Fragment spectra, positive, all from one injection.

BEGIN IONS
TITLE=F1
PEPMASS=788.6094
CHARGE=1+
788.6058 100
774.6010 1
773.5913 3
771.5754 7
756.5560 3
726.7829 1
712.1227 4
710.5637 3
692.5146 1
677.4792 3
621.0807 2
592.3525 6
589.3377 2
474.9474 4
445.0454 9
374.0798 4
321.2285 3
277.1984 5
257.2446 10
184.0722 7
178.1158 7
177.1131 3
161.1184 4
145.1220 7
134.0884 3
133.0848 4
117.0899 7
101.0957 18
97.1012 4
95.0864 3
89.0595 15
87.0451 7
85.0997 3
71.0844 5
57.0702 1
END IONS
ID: By mass alone: 145.1220 C8H17O2+, 101.0957 C6H13O+, 97.1012 C7H13+, 89.0595 C4H9O2+, 71.0844 C5H11+, 57.0702 C4H9+. Retention time: 7.3 min.

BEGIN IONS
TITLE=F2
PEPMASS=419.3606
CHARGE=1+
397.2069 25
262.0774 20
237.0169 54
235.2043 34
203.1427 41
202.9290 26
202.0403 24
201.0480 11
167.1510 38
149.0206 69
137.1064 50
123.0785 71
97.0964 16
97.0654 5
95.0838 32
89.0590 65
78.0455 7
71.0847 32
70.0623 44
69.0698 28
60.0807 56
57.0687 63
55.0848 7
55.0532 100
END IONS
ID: Ion C24H48N2NaO2+, likely [M+Na]+ of C24H48N2O2; structure open. This ion alone may not settle the call. Retention time: 7.3 min.
Peak formulas, by exact mass: 235.2043 C16H27O+ | 203.1427 C14H19O+ | 167.1510 C8H20N2Na+ | 137.1064 C8H13N2+ | 123.0785 C6H12NaO+ | 71.0847 C5H11+ | 69.0698 C5H9+ | 60.0807 C3H10N+ | 57.0687 C4H9+ | 55.0532 C4H7+

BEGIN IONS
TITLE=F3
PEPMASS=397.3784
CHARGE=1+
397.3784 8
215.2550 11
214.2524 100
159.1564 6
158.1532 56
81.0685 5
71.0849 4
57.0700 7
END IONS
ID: Ion C24H49N2O2+, likely [M+H]+ of C24H48N2O2; structure open. Retention time: 7.3 min.
Peak formulas, by exact mass: 397.3784 C24H49N2O2+ (precursor) | 214.2524 C14H32N+ | 158.1532 C9H20NO+ | 71.0849 C5H11+ | 57.0700 C4H9+
Chance of each structure for C24H48N2O2 [M+H]+: CCCCCCCCCCCCCCNC(=O)NCCCCCCCC(C)=O (in silico) 0.10 | other 0.90

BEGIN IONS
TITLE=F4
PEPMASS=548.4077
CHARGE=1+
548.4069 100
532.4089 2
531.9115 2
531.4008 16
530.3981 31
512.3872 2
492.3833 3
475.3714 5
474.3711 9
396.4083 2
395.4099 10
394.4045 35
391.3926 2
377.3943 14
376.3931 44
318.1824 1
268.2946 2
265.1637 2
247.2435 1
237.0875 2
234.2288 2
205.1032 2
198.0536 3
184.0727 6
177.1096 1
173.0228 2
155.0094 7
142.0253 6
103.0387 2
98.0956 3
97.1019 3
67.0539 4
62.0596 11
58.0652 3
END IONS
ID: By mass alone: 98.0956 C6H12N+, 67.0539 C5H7+, 62.0596 C2H8NO+, 58.0652 C3H8N+. Retention time: 7.4 min.

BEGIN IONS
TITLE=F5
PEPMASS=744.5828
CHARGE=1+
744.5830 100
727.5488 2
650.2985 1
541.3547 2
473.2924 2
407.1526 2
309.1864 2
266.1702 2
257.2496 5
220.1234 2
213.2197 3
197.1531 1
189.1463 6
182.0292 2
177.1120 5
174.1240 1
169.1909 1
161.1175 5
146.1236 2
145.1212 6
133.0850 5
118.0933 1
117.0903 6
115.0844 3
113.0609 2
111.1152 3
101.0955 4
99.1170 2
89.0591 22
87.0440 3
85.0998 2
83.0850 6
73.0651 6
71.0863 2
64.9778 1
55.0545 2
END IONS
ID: Ion C38H82NO12+, likely [M+NH4]+ of C38H78O12; structure open. Likely class: Organooxygen compounds. Retention time: 7.4 min.
Peak formulas, by exact mass: 744.5830 C38H82NO12+ (precursor) | 473.2924 C21H45O11+ | 220.1234 C17H16+• | 213.2197 C14H29O+ | 197.1531 C12H21O2+ | 182.0292 C4H8NO7+ | 177.1120 C8H17O4+ | 145.1212 C8H17O2+ | 133.0850 C6H13O3+ | 117.0903 C6H13O2+ | 101.0955 C6H13O+ | 99.1170 C7H15+ | 89.0591 C4H9O2+ | 87.0440 C4H7O2+ | 83.0850 C6H11+ | 73.0651 C4H9O+ | 55.0545 C4H7+
Chance of each structure for C38H78O12 [M+NH4]+: CCCCCCCCCCCCCCCCOCCOCCOCCOCCOCCOCCOCCOCCOCCOCCOCCO 0.38 | CCCCCCCCCCCCOCCOCCOCCOCCOCCOCCOCCOCCOCCOCCOCCOCCCC 0.11 | CCCCCCCCOCCOCCOCCOCCOCCOCCOCCOCCOCCOCCOCCOCCCCCCCC 0.03 | other 0.48

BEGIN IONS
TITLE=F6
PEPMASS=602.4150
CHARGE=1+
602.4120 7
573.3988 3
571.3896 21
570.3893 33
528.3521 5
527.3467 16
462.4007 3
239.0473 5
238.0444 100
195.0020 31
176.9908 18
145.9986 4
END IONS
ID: Best ion formula, uncertain: C32H61NO7P+. A better scan would help confirm this. Much of the strong signal is not assigned to this ion. Retention time: 7.4 min.

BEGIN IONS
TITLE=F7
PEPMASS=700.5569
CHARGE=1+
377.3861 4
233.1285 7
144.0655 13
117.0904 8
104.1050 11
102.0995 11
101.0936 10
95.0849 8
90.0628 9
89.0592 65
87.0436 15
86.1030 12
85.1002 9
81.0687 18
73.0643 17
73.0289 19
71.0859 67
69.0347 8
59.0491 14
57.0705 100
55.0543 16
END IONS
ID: Tentatively CCCCCCCCCCCCCCCCOCCOCCOCCOCCOCCOCCOCCOCCOCCOCCO or a related isomer (C36H74O11, [M+NH4]+). Retention time: 7.5 min.
Peak formulas, by exact mass: 117.0904 C6H13O2+ | 95.0849 C7H11+ | 89.0592 C4H9O2+ | 87.0436 C4H7O2+ | 85.1002 C6H13+ | 81.0687 C6H9+ | 73.0643 C4H9O+ | 73.0289 C3H5O2+ | 71.0859 C5H11+ | 59.0491 C3H7O+ | 57.0705 C4H9+ | 55.0543 C4H7+
Chance of each structure for C36H74O11 [M+NH4]+: CCCCCCCCCCCCOCC(C)OCC(C)OCC(C)OCC(C)OCCOCCOCCOCCOCCOCCO 0.10 | CCCCCCCCCCCCOCCOCCOCCOCCOCCOCCOCCOCCOCCOCCOCCCC 0.09 | CCCCCCCCCCCCCCCCOCCOCCOCCOCCOCCOCCOCCOCCOCCOCCO 0.08 | other 0.73

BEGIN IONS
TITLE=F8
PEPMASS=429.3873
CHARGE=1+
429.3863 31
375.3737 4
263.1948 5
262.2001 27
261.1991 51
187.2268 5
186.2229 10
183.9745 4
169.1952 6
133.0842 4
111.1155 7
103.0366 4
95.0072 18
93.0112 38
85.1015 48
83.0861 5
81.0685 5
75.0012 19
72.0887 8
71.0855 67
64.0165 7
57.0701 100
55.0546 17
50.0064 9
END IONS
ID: Candidate ion formulas, none certain: C25H53N2OS+, score 0.70. The first would be C25H52N2OS as [M+H]+. If C25H53N2OS+: fragments: 261.1991 C13H29N2OS+, 169.1952 C12H25+, 111.1155 C8H15+, 85.1015 C6H13+, 83.0861 C6H11+, 71.0855 C5H11+, 57.0701 C4H9+, 55.0546 C4H7+. Retention time: 7.6 min.

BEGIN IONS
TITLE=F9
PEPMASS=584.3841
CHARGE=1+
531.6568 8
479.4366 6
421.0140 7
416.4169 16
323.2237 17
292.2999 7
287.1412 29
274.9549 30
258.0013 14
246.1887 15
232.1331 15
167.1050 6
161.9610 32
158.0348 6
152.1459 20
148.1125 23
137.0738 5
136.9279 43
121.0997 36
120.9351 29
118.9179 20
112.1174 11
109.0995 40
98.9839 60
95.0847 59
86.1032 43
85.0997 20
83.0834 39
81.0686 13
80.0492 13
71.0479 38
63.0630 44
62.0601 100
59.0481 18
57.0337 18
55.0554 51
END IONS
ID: By mass alone: 95.0847 C7H11+, 80.0492 C5H6N+, 62.0601 C2H8NO+, 59.0481 C3H7O+, 57.0337 C3H5O+. Retention time: 7.7 min.

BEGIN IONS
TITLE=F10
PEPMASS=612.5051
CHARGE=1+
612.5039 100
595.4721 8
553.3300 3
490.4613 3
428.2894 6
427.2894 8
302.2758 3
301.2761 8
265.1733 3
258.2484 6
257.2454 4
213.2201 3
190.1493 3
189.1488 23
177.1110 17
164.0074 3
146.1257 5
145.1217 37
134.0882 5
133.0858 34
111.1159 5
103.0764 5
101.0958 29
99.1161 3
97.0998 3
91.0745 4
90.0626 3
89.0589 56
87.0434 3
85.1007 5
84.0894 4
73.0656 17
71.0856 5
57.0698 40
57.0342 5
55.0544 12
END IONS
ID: Tentatively CCCCCCCCCCCCOCCOCCOCCOCCOCCOCCOCCOCCOCCCC or a related isomer (C32H66O9, [M+NH4]+). Likely class: Organooxygen compounds. Retention time: 7.8 min.
Peak formulas, by exact mass: 612.5039 C32H70NO9+ (precursor) | 427.2894 C20H43O9+ | 301.2761 C21H35N+• | 257.2454 C16H33O2+ | 213.2201 C14H29O+ | 145.1217 C8H17O2+ | 111.1159 C8H15+ | 101.0958 C6H13O+ | 99.1161 C7H15+ | 97.0998 C7H13+ | 91.0745 C4H11O2+ | 87.0434 C4H7O2+ | 85.1007 C6H13+ | 71.0856 C5H11+ | 57.0698 C4H9+ | 57.0342 C3H5O+ | 55.0544 C4H7+
Chance of each structure for C32H66O9 [M+NH4]+: CCCCCCCCCCCCOCCOCCOCCOCCOCCOCCOCCOCCOCCCC 0.62 | CCCCCCCCCCCCCCCCOCCOCCOCCOCCOCCOCCOCCOCCO 0.04 | other 0.34

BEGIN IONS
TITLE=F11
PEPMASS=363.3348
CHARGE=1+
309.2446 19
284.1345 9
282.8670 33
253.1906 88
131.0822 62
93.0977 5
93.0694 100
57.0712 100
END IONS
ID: Best ion formula, uncertain: C21H44N2NaO+. This ion alone may not settle the call. Retention time: 7.8 min.

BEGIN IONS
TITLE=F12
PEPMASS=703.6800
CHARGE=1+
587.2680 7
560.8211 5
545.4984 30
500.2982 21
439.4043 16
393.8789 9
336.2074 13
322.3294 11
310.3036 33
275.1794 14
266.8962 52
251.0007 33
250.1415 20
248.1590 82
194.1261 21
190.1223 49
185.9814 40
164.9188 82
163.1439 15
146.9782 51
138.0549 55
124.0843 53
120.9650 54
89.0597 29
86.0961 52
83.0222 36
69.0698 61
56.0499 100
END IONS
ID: By mass alone: 138.0549 C7H8NO2+, 89.0597 C4H9O2+, 86.0961 C5H12N+, 69.0698 C5H9+, 56.0499 C3H6N+. Retention time: 7.9 min.

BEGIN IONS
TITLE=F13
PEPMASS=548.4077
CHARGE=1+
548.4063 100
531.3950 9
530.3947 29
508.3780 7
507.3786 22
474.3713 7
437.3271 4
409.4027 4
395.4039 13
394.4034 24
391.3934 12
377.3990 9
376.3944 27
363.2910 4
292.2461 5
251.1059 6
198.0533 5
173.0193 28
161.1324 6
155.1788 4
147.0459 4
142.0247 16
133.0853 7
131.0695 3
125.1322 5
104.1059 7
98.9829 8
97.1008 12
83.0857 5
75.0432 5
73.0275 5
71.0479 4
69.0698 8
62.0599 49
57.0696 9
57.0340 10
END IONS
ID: Best ion formula, uncertain: C29H59NO6P+. Retention time: 7.9 min.
Peak formulas, by exact mass: 548.4063 C29H59NO6P+ (precursor) | 530.3947 C29H57NO5P+ | 507.3786 C27H56O6P+ | 409.4027 C27H53O2+ | 394.4034 C26H52NO+ | 391.3934 C27H51O+ | 173.0193 C3H10O6P+ | 161.1324 C12H17+ | 155.1788 C11H23+ | 142.0247 C2H9NO4P+ | 131.0695 C6H11O3+ | 125.1322 C9H17+ | 104.1059 C5H14NO+ | 98.9829 H4O4P+ | 97.1008 C7H13+ | 83.0857 C6H11+ | 75.0432 C3H7O2+ | 73.0275 C3H5O2+ | 71.0479 C4H7O+ | 69.0698 C5H9+ | 62.0599 C2H8NO+ | 57.0696 C4H9+ | 57.0340 C3H5O+

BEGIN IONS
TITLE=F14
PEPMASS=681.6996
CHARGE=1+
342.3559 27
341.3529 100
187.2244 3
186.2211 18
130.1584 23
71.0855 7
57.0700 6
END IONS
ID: The ion at 341.3529 would be the monomer if this is a proton-bound dimer. By mass alone: 130.1584 C8H20N+, 71.0855 C5H11+, 57.0700 C4H9+. Retention time: 7.9 min.

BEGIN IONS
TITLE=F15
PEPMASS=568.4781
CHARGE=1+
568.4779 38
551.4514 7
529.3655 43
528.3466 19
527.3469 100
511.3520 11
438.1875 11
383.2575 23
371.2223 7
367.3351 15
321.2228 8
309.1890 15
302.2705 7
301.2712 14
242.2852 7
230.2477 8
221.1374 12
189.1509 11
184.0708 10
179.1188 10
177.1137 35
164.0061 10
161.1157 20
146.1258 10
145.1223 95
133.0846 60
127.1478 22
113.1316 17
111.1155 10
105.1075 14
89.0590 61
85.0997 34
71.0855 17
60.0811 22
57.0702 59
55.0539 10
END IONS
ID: The ion is C30H66NO8+. Retention time: 7.9 min.
Peak formulas, by exact mass: 568.4779 C30H66NO8+ (precursor) | 551.4514 C30H63O8+ | 309.1890 C14H29O7+ | 301.2712 C18H37O3+ | 230.2477 C14H32NO+ | 189.1509 C13H19N+• | 161.1157 C8H17O3+ | 145.1223 C8H17O2+ | 127.1478 C9H19+ | 113.1316 C8H17+ | 111.1155 C8H15+ | 71.0855 C5H11+ | 57.0702 C4H9+ | 55.0539 C4H7+

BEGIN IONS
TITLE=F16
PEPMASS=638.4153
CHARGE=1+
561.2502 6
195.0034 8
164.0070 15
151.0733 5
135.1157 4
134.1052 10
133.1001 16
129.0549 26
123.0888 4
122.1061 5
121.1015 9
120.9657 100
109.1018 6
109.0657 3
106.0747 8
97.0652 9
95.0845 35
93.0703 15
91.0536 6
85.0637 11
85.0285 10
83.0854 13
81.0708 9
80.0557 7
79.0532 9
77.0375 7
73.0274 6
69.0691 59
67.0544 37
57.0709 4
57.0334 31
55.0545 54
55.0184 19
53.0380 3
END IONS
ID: Best ion formula, uncertain: C33H62NNaO7P+. A better scan would help confirm this. Retention time: 8.0 min.
Peak formulas, by exact mass: 164.0070 C2H8NNaO4P+ | 151.0733 C7H12NaO2+ | 135.1157 C10H15+ | 133.1001 C10H13+ | 129.0549 C6H9O3+ | 121.1015 C9H13+ | 97.0652 C6H9O+ | 95.0845 C7H11+ | 93.0703 C7H9+ | 91.0536 C7H7+ | 85.0637 C5H9O+ | 85.0285 C4H5O2+ | 83.0854 C6H11+ | 79.0532 C6H7+ | 77.0375 C6H5+ | 73.0274 C3H5O2+ | 69.0691 C5H9+ | 67.0544 C5H7+ | 57.0334 C3H5O+ | 55.0545 C4H7+ | 55.0184 C3H3O+

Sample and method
Species: Tunicata
Acquired on: 6545 Q-TOF LC/MS
Preparation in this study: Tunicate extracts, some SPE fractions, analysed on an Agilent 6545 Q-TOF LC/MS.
Material: tunicate
Method: Agilent 6545 Q-TOF LC/MS
Data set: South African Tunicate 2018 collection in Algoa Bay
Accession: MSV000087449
